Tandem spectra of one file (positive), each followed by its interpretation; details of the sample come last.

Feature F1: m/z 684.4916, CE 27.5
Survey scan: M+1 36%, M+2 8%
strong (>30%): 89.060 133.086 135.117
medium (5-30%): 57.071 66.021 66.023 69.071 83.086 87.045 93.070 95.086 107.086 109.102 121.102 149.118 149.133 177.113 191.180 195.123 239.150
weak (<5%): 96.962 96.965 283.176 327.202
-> Ion formula probably C34H70NO12+. RT = 33.8 min.
Possible structures for C34H66O12 [M+NH4]+ (probability): CC(C)CC(C)(C#CC(C)(CC(C)C)OCCOCCOCCOCCOCCO)OCCOCCOCCOCCOCCO: 0.21; not listed: 0.79
Peak assignments: 57.071 C4H9+; 69.071 C5H9+; 83.086 C6H11+; 87.045 C4H7O2+; 89.060 C4H9O2+; 93.070 C7H9+; 95.086 C7H11+; 107.086 C8H11+; 109.102 C8H13+; 121.102 C9H13+; 133.086 C6H13O3+; 135.117 C10H15+; 149.118 C7H17O3+; 149.133 C11H17+; 177.113 C8H17O4+; 191.180 C14H23+; 195.123 C8H19O5+; 239.150 C10H23O6+; 283.176 C12H27O7+; 327.202 C14H31O8+

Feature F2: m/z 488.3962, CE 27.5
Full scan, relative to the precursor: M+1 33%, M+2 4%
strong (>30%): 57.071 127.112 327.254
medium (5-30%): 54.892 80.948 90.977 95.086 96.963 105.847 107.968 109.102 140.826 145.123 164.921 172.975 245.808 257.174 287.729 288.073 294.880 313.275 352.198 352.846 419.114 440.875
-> Ion formula probably C27H54NO6+. RT = 33.9 min.
Peak assignments: 57.071 C4H9+; 95.086 C7H11+; 109.102 C8H13+; 127.112 C8H15O+; 145.123 C8H17O2+; 313.275 C19H37O3+; 327.254 C19H35O4+

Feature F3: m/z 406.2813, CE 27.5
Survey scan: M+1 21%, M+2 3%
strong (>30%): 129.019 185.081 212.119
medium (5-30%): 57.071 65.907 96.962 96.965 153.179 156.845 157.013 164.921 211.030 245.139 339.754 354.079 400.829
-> Ion C20H40NO7+, likely [M+NH4]+ of C20H36O7; structure open. This scan alone may not settle the call. RT = 33.9 min.
Possible structures for C20H36O7 [M+NH4]+ (probability): CCCCCCOC(=O)C(O)(CC(=O)OCCCC)CC(=O)OCCCC: 0.16; CCCCCCOC(=O)CC(O)(CC(=O)OCCCC)C(=O)OCCCC (in silico): 0.09; not listed: 0.75
Peak assignments: 57.071 C4H9+; 129.019 C5H5O4+; 157.013 C6H5O5+; 185.081 C9H13O4+; 245.139 C12H21O5+

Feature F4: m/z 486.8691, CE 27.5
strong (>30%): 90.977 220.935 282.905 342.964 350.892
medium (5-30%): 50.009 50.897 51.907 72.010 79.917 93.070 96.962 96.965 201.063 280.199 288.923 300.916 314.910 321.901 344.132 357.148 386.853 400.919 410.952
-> Likely inorganic or metal-containing ion. RT = 33.9 min

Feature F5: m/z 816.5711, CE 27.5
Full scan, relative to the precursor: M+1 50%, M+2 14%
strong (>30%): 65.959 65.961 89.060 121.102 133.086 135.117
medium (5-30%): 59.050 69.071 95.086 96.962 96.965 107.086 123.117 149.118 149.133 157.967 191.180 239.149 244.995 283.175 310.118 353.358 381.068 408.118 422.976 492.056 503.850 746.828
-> Ion formula probably C40H82NO15+. This spectrum alone may not be enough to confirm it. RT = 33.8 min.
Possible structures for C40H78O15 [M+NH4]+ (probability): CCCCCCCC(=O)OCCOCCOCCOCCOCCOCCOCCOCCOCCOCCOCCOCCOC(=O)CCCCCCC: 0.23; CCCCCCCCCC(=O)OCCOCCOCCOCCOCCOCCOCCOCCOCCOCCOCCOCCOC(=O)CCCCC: 0.06; CCCCC(CC)C(=O)OCCOCCOCCOCCOCCOCCOCCOCCOCCOCCOCCOCCOC(=O)C(CC)CCCC: 0.06; CCCCCCCC(=O)OCCOCCOCCOCCOCCOCCOCCOCCOCCOCCOCCOCCOC(=O)C(CC)CCCC: 0.05; not listed: 0.60
Peak assignments: 59.050 C3H7O+; 69.071 C5H9+; 89.060 C4H9O2+; 95.086 C7H11+; 107.086 C8H11+; 121.102 C9H13+; 123.117 C9H15+; 133.086 C6H13O3+; 135.117 C10H15+; 149.118 C7H17O3+; 149.133 C11H17+; 191.180 C14H23+

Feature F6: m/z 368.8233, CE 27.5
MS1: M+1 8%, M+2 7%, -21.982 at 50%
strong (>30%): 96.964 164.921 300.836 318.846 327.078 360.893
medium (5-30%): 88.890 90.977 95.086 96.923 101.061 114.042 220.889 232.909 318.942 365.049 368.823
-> Likely inorganic or metal-containing ion. RT = 33.8 min

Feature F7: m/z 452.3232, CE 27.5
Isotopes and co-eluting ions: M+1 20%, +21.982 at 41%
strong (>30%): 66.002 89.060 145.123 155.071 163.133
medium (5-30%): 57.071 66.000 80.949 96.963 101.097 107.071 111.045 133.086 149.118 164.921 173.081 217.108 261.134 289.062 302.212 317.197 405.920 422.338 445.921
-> Likely Bis[2-(2-butoxyethoxy)ethyl] hexandioate, CCCCOCCOCCOC(=O)CCCCC(=O)OCCOCCOCCCC (C22H42O8, [M+NH4]+). RT = 33.9 min.
Possible structures for C22H42O8 [M+NH4]+ (probability): Bis[2-(2-butoxyethoxy)ethyl] hexandioate, CCCCOCCOCCOC(=O)CCCCC(=O)OCCOCCOCCCC: 0.71; not listed: 0.29
Peak assignments: 57.071 C4H9+; 89.060 C4H9O2+; 101.097 C6H13O+; 107.071 C4H11O3+; 111.045 C6H7O2+; 133.086 C6H13O3+; 145.123 C8H17O2+; 149.118 C7H17O3+; 155.071 C8H11O3+; 163.133 C8H19O3+; 173.081 C8H13O4+; 217.108 C10H17O5+

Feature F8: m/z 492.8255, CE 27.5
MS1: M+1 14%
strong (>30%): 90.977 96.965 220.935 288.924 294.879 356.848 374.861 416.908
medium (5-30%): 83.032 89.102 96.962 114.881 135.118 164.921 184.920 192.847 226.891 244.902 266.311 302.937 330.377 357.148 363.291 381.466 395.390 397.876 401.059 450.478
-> Likely inorganic or metal-containing ion. RT = 33.9 min

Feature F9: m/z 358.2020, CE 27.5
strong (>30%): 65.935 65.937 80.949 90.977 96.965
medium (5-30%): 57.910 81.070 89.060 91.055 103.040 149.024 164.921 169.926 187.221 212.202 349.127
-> Ion formula probably C21H28NO4+. This scan alone may not settle the call. Much of the strong signal is not assigned to this ion. The spectrum may be mixed. RT = 33.9 min

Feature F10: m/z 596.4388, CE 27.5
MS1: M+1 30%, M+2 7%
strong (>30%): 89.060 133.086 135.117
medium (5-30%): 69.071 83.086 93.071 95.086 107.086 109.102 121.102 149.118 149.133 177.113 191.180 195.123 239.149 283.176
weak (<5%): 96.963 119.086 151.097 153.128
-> Ion formula probably C30H62NO10+. RT = 33.9 min.
Peak assignments: 69.071 C5H9+; 83.086 C6H11+; 89.060 C4H9O2+; 93.071 C7H9+; 95.086 C7H11+; 107.086 C8H11+; 109.102 C8H13+; 119.086 C9H11+; 121.102 C9H13+; 133.086 C6H13O3+; 135.117 C10H15+; 149.118 C7H17O3+; 149.133 C11H17+; 153.128 C10H17O+; 177.113 C8H17O4+; 191.180 C14H23+; 195.123 C8H19O5+; 239.149 C10H23O6+; 283.176 C12H27O7+

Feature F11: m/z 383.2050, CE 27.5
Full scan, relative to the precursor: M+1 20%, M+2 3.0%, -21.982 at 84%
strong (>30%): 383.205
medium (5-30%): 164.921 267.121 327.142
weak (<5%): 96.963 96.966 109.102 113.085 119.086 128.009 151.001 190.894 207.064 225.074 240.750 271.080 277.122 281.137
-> Likely Tributyl citrate, CCCCOC(=O)CC(O)(CC(=O)OCCCC)C(=O)OCCCC (C18H32O7, [M+Na]+). Class: Carboxylic acids and derivatives. RT = 33.9 min.
Possible structures for C18H32O7 [M+Na]+ (probability): Tributyl citrate, CCCCOC(=O)CC(O)(CC(=O)OCCCC)C(=O)OCCCC: 0.85; tris(2-methylpropyl) 2-hydroxypropane-1,2,3-tricarboxylate, CC(C)COC(=O)CC(O)(CC(=O)OCC(C)C)C(=O)OCC(C)C: 0.06; not listed: 0.09
Peak assignments: 151.001 C5H4NaO4+; 207.064 C9H12NaO4+; 267.121 C12H20NaO5+; 271.080 C10H16NaO7+; 281.137 C13H22NaO5+; 327.142 C14H24NaO7+ loss of C4H8; 383.205 precursor

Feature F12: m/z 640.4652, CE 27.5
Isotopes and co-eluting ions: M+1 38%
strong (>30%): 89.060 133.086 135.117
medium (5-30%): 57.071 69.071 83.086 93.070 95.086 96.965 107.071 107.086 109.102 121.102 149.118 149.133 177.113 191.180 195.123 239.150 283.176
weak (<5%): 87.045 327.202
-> Ion formula probably C32H66NO11+. This spectrum alone may not be enough to confirm it. RT = 33.9 min.
Peak assignments: 57.071 C4H9+; 69.071 C5H9+; 83.086 C6H11+; 89.060 C4H9O2+; 93.070 C7H9+; 95.086 C7H11+; 107.071 C4H11O3+; 107.086 C8H11+; 109.102 C8H13+; 121.102 C9H13+; 133.086 C6H13O3+; 135.117 C10H15+; 149.118 C7H17O3+; 149.133 C11H17+; 177.113 C8H17O4+; 191.180 C14H23+; 195.123 C8H19O5+; 239.150 C10H23O6+; 283.176 C12H27O7+

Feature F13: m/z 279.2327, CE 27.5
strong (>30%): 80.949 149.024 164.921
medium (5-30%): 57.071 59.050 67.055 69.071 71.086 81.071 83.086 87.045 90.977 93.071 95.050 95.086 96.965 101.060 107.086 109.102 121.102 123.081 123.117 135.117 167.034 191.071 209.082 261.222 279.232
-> Ion formula probably C18H31O2+. Possibly formed in the source. Much of the strong signal is not assigned to this ion. The spectrum may be mixed. RT = 33.9 min

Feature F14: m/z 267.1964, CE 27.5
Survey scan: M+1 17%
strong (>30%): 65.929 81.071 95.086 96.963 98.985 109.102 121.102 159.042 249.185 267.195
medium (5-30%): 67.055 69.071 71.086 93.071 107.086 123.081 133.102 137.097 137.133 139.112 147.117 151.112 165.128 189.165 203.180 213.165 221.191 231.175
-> Composition C16H27O3+; not identified further. RT = 33.9 min.
Peak assignments: 67.055 C5H7+; 69.071 C5H9+; 71.086 C5H11+; 81.071 C6H9+; 93.071 C7H9+; 95.086 C7H11+; 107.086 C8H11+; 109.102 C8H13+; 121.102 C9H13+; 123.081 C8H11O+; 133.102 C10H13+; 137.097 C9H13O+; 137.133 C10H17+; 139.112 C9H15O+; 147.117 C11H15+; 151.112 C10H15O+; 165.128 C11H17O+; 189.165 C14H21+ loss of C2H6O3; 203.180 C15H23+ loss of CH2O2 + H2O; 213.165 C16H21+ loss of 3 H2O; 221.191 C15H25O+ loss of CH2O2; 231.175 C16H23O+ loss of 2 H2O; 249.185 C16H25O2+ loss of H2O; 267.195 precursor

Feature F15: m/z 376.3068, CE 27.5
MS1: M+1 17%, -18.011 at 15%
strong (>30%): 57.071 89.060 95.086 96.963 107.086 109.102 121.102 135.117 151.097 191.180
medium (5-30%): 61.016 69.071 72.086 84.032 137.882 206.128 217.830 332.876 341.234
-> Ion C20H42NO5+, likely [M+NH4]+ of C20H38O5; structure open. RT = 33.9 min.
Peak assignments: 57.071 C4H9+; 69.071 C5H9+; 95.086 C7H11+; 107.086 C8H11+; 109.102 C8H13+; 121.102 C9H13+; 135.117 C10H15+; 151.097 C6H15O4+; 191.180 C14H23+

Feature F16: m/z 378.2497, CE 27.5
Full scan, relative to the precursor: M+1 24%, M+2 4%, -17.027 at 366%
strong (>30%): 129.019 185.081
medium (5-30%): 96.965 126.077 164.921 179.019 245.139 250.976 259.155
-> Likely Tributyl citrate, CCCCOC(=O)CC(O)(CC(=O)OCCCC)C(=O)OCCCC (C18H32O7, [M+NH4]+). Class: Carboxylic acids and derivatives. RT = 33.9 min.
Possible structures for C18H32O7 [M+NH4]+ (probability): Tributyl citrate, CCCCOC(=O)CC(O)(CC(=O)OCCCC)C(=O)OCCCC: 0.72; tris(2-methylpropyl) 2-hydroxypropane-1,2,3-tricarboxylate, CC(C)COC(=O)CC(O)(CC(=O)OCC(C)C)C(=O)OCC(C)C: 0.05; dibutyl 2-(1-butylperoxyethenyl)-2-hydroxybutanedioate, C=C(OOCCCC)C(O)(CC(=O)OCCCC)C(=O)OCCCC: 0.03; not listed: 0.20
Peak assignments: 129.019 C5H5O4+; 179.019 C5H7O7+; 185.081 C9H13O4+; 245.139 C12H21O5+; 259.155 C13H23O5+

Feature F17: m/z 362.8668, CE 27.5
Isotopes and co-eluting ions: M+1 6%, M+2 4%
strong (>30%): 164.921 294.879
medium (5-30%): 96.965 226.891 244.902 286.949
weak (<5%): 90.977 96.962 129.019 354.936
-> Likely inorganic or metal-containing ion. RT = 33.8 min

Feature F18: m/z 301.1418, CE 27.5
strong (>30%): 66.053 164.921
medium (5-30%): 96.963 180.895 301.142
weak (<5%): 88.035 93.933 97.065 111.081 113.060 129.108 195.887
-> Ion formula probably C16H22NaO4+. Another ion of the same compound would help confirm this. Much of the strong signal is not assigned to this ion. The spectrum may be mixed. RT = 33.9 min

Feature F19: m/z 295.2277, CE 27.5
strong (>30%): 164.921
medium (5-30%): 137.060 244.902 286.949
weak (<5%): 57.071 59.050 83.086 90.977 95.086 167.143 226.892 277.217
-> Ion C18H31O3+, likely [M+H]+ of C18H30O3; structure open. Much of the strong signal is not assigned to this ion. The spectrum may be mixed. RT = 33.9 min

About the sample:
Species: Homo sapiens
MS platform: Thermo Q Exactive Orbitrap
Study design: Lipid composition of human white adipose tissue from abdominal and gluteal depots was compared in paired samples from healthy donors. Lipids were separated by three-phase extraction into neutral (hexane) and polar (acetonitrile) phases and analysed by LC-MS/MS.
Sample: clinical group: healthy; material: adipose tissue; extract: acetonitrile phase (polar lipids); extraction phase: ACN; chromatography: Reversed phase; Thermo Accucore C18 (150 x 2.1mm,2.6um)
Dataset: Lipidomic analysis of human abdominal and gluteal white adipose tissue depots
